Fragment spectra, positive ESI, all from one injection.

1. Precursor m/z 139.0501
93.0447 7 C5H5N2+ (loss of CH2O2)
95.0603 6 C5H7N2+ (loss of CO2)
121.0396 100 C6H5N2O+ (loss of H2O)
121.0644 14
122.0431 3
139.0501 40 C6H7N2O2+ precursor
Call: [M+H]+ of C6H6N2O2, probably Urocanic acid, O=C(O)C=Cc1cnc[nH]1. Elutes at 21 s.
Structure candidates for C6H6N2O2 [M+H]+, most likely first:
  Urocanic acid, O=C(O)C=Cc1cnc[nH]1 0.77
  2-(1H-pyrimidin-6-ylidene)acetic acid, O=C(O)C=C1C=CN=CN1 0.05
  other 0.18

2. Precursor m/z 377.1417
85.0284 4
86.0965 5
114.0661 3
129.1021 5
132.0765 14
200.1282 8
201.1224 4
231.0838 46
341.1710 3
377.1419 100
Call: Neutral losses: C6H10O4 to 231.0838. Fragments with one fitting formula: 129.1021 C6H13N2O+, 114.0661 C4H8N3O+, 86.0965 C5H12N+, 85.0284 C4H5O2+. No formula scored well. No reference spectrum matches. Elutes at 30 s.

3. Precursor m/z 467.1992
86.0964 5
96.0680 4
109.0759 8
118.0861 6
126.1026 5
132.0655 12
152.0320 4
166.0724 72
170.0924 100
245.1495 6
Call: Fragments with one fitting formula: 170.0924 C7H12N3O2+, 166.0724 C6H8N5O+, 132.0655 C5H10NO3+, 126.1026 C6H12N3+, 118.0861 C5H12NO2+, 109.0759 C6H9N2+, 86.0964 C5H12N+. No formula scored well. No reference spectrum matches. Elutes at 27 s.

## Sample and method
Species: Homo sapiens
MS platform: Q Exactive
Sample metadata: material: urine; method: C18 RP-UHPLC, positive mode, Q Exactive
Study: IIN - Seed Urine Data
Tags: Urine, Diabetes, Human
